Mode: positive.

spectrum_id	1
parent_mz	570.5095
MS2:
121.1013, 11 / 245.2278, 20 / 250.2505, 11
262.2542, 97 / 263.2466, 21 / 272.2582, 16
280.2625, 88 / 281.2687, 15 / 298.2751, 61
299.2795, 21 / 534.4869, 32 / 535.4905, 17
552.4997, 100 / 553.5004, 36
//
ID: Mass differences fit H2O to 552.4997. Fragment formulas: 552.4997 C34H66NO4+, 298.2751 C18H36NO2+, 262.2542 C18H32N+. Likely formula C34H67NO5 ([M+H]+, ion C34H68NO5+). Retention 10.4 min.

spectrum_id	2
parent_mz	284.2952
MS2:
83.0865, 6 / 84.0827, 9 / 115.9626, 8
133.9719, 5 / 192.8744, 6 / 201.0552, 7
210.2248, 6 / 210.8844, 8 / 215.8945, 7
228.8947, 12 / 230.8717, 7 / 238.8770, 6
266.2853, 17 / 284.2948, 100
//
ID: Mass differences fit H2O to 266.2853. Main product ions: 266.2853 C18H36N+, 83.0865 C6H11+. Likely formula C18H37NO ([M+H]+, ion C18H38NO+). Retention 9.9 min.

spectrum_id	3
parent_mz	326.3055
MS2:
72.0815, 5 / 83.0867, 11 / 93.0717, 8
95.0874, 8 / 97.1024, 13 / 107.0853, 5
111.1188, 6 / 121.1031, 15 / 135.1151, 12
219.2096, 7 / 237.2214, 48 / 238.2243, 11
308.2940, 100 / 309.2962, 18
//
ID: Mass differences fit H2O to 308.2940. Composition C20H40NO2+; not identified further. Retention 8.3 min.

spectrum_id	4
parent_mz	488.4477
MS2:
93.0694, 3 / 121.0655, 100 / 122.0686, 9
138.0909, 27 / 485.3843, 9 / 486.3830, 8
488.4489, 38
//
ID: Assigned ions: 138.0909 C8H12NO+, 121.0655 C8H9O+. [M+H]+ of C32H57NO2; a weak lead is N-Tetracosanoyltyramine, CCCCCCCCCCCCCCCCCCCCCCCC(=O)NCCc1ccc(O)cc1 or something close to it. Retention 10.8 min.
Structure candidates for C32H57NO2 [M+H]+, most likely first: N-Tetracosanoyltyramine, CCCCCCCCCCCCCCCCCCCCCCCC(=O)NCCc1ccc(O)cc1 68%; something else 32%

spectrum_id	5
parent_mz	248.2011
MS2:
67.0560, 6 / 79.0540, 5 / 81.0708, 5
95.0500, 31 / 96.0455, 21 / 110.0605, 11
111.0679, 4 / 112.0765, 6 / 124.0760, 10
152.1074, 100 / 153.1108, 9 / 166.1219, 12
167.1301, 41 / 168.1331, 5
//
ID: Peaks explained: 152.1074 C9H14NO+, 95.0500 C6H7O+. Probably FA 12:4 amide of isobutylamine, C16H25NO, as [M+H]+. Retention 6.8 min.

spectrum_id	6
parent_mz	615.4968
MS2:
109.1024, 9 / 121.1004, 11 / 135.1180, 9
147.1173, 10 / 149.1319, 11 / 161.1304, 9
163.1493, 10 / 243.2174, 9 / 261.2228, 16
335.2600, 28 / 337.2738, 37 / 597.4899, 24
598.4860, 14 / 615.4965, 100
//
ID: Peaks explained: 597.4899 C39H65O4+, 337.2738 C21H37O3+. Best ion formula, uncertain: C39H67O5+. Retention 9.9 min.

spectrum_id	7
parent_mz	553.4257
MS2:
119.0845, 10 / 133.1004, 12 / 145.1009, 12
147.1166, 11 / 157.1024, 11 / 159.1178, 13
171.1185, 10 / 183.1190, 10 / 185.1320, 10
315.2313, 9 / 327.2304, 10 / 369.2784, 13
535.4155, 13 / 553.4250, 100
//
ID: Mass differences fit H2O to 535.4155. Main product ions: 535.4155 C36H55O3+, 369.2784 C25H37O2+, 159.1178 C12H15+. Best ion formula, uncertain: C36H57O4+. Retention 6.7 min.

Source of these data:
Source given for the study: food fermentation metagenome
Acquired on: maXis
Sample: material: plant; extract: ethanol; method: C18 RP-UHPLC, positive mode, maXis Impact; food item: relief tonics
Data set: GFOP - Food - Plate6 chocolate tea egg
Repository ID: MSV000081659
